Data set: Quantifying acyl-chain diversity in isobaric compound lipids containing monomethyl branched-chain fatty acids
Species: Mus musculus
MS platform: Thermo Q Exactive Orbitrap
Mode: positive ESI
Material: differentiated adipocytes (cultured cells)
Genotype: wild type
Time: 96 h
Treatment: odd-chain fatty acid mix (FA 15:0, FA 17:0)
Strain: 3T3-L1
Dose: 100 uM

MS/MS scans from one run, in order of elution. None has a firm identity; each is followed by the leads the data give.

spec = Spectrum(title="F1", selected_ion_mz=464.3729, charge="1+", retention_time_s=1258, energy=30, peak_list=[(74.096, 999, "C4H12N+")])
Interpretation: Ion formula probably C28H50NO4+.

spec = Spectrum(title="F2", selected_ion_mz=279.1587, charge="1+", retention_time_s=1258, energy=30, peak_list=[(57.070, 51, "C4H9+"), (71.085, 61, "C5H11+"), (149.023, 999, "C8H5O3+")])
Interpretation: Tentatively MEHP, CCCCC(CC)COC(=O)c1ccccc1C(=O)O (C16H22O4, [M+H]+). Class: Benzene and substituted derivatives.
Ranked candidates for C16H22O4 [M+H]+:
- MEHP, CCCCC(CC)COC(=O)c1ccccc1C(=O)O, p=0.66
- Octyl hydrogen phthalate, CCCCCCCCOC(=O)c1ccccc1C(=O)O, p=0.04
- other, p=0.30

spec = Spectrum(title="F3", selected_ion_mz=811.6685, charge="1+", retention_time_s=1261, energy=30, peak_list=[(86.096, 73, "C5H12N+"), (184.073, 999, "C5H15NO4P+")])
Interpretation: Probably SM 42:3;O2, C47H91N2O6P, as [M+H]+.

spec = Spectrum(title="F4", selected_ion_mz=436.3418, charge="1+", retention_time_s=1262, energy=30, peak_list=[(57.070, 112, "C4H9+"), (71.085, 137, "C5H11+"), (149.023, 999, "C8H5O3+"), (167.033, 124, "C8H7O4+")])
Interpretation: C26H46NO4+; most likely C26H42O4 as [M+NH4]+. No structure assigned. Class: Benzene and substituted derivatives.
Ranked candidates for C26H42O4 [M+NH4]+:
- Dinonyl phthalate, CCCCCCCCCOC(=O)c1ccccc1C(=O)OCCCCCCCCC, p=0.11
- Octyl decyl phthalate, CCCCCCCCCCOC(=O)c1ccccc1C(=O)OCCCCCCCC, p=0.05
- 1-O-heptyl 2-O-undecyl benzene-1,2-dicarboxylate, CCCCCCCCCCCOC(=O)c1ccccc1C(=O)OCCCCCCC, p=0.04
- bis(2-ethylheptyl) benzene-1,2-dicarboxylate, CCCCCC(CC)COC(=O)c1ccccc1C(=O)OCC(CC)CCCCC, p=0.03
- other, p=0.77

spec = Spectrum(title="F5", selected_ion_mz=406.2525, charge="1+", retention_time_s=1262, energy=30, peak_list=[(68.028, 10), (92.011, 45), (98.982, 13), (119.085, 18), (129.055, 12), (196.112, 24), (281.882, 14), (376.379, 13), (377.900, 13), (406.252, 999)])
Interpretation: The ion is C30H32N+. This scan alone may not settle the call.

spec = Spectrum(title="F6", selected_ion_mz=740.5591, charge="1+", retention_time_s=1262, energy=30, peak_list=[(57.070, 403, "C4H9+"), (67.054, 385, "C5H7+"), (81.070, 666, "C6H9+"), (83.085, 364, "C6H11+"), (93.070, 463, "C7H9+"), (95.086, 825, "C7H11+"), (102.977, 332), (109.101, 510, "C8H13+"), (121.101, 584, "C9H13+"), (177.080, 459), (212.870, 401), (349.274, 646, "C22H37O3+"), (350.178, 454), (363.289, 999, "C23H39O3+"), (378.279, 419, "C26H36NO+"), (379.684, 399)])
Interpretation: Ion formula probably C42H79NO7P+.

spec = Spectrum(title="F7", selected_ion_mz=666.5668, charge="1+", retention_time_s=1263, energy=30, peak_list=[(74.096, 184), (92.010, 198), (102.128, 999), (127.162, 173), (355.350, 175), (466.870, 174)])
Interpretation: Formula candidates: C40H76NO6+ (score 0.55, explains 60%). Small ions: 102.128 C6H16N+, 74.096 C4H12N+.

spec = Spectrum(title="F8", selected_ion_mz=826.6317, charge="1+", retention_time_s=1264, energy=30, peak_list=[(86.096, 66, "C5H12N+"), (92.010, 44), (184.073, 999, "C5H15NO4P+")])
Interpretation: Ion formula probably C47H89NO8P+. Class: Glycerophospholipids.

spec = Spectrum(title="F9", selected_ion_mz=279.1589, charge="1+", retention_time_s=1265, energy=30, peak_list=[(57.070, 53, "C4H9+"), (71.085, 60, "C5H11+"), (149.023, 999, "C8H5O3+")])
Interpretation: Tentatively MEHP, CCCCC(CC)COC(=O)c1ccccc1C(=O)O (C16H22O4, [M+H]+). Class: Benzene and substituted derivatives.
Ranked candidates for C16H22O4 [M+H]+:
- MEHP, CCCCC(CC)COC(=O)c1ccccc1C(=O)O, p=0.66
- Octyl hydrogen phthalate, CCCCCCCCOC(=O)c1ccccc1C(=O)O, p=0.04
- other, p=0.30

spec = Spectrum(title="F10", selected_ion_mz=450.3574, charge="1+", retention_time_s=1267, energy=30, peak_list=[(60.081, 999, "C3H10N+"), (149.023, 92, "C8H5O3+")])
Interpretation: The ion is C27H48NO4+. This scan alone may not settle the call.

spec = Spectrum(title="F11", selected_ion_mz=811.6687, charge="1+", retention_time_s=1268, energy=30, peak_list=[(86.096, 66, "C5H12N+"), (92.010, 62), (184.073, 999, "C5H15NO4P+")])
Interpretation: Probably SM 42:3;O2, C47H91N2O6P, as [M+H]+.

spec = Spectrum(title="F12", selected_ion_mz=660.5556, charge="1+", retention_time_s=1268, energy=30, peak_list=[(56.988, 90), (57.033, 158, "C3H5O+"), (57.070, 273, "C4H9+"), (67.054, 160, "C5H7+"), (71.085, 347, "C5H11+"), (81.070, 213, "C6H9+"), (83.085, 112, "C6H11+"), (85.101, 241, "C6H13+"), (92.009, 497), (95.085, 287, "C7H11+"), (97.101, 140, "C7H13+"), (109.101, 131, "C8H13+"), (131.086, 222, "C10H11+"), (145.102, 135), (169.102, 157), (199.147, 126, "C15H19+"), (201.163, 236, "C15H21+"), (267.211, 142), (313.272, 255, "C19H37O3+"), (341.305, 999, "C21H41O3+"), (607.862, 161)])
Interpretation: Ion formula probably C41H74NO5+.

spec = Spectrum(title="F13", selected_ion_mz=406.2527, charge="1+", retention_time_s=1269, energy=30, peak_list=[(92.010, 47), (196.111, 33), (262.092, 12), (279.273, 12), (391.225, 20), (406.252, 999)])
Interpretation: Ion formula probably C30H32N+.

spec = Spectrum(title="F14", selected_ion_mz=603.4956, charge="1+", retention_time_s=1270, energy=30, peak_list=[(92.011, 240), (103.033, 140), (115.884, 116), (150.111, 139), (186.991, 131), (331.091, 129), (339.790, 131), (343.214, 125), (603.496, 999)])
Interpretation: The ion is C36H68NaO5+. Another ion of the same compound would help confirm this.

spec = Spectrum(title="F15", selected_ion_mz=419.3153, charge="1+", retention_time_s=1271, energy=30, peak_list=[(57.070, 340, "C4H9+"), (68.015, 62), (71.085, 862, "C5H11+"), (85.101, 457, "C6H13+"), (125.898, 66), (149.023, 999, "C8H5O3+"), (260.854, 73), (280.973, 80), (286.811, 81)])
Interpretation: C26H43O4+; most likely C26H42O4 as [M+H]+. No structure assigned. Class: Benzene and substituted derivatives.
Ranked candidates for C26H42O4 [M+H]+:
- Diisononyl phthalate, CC(C)CCCCCCOC(=O)c1ccccc1C(=O)OCCCCCCC(C)C, p=0.30
- Bis(3,5,5-trimethylhexyl) phthalate, CC(CCOC(=O)c1ccccc1C(=O)OCCC(C)CC(C)(C)C)CC(C)(C)C, p=0.05
- bis(2,4-dimethylheptyl) benzene-1,2-dicarboxylate, CCCC(C)CC(C)COC(=O)c1ccccc1C(=O)OCC(C)CC(C)CCC, p=0.03
- other, p=0.62
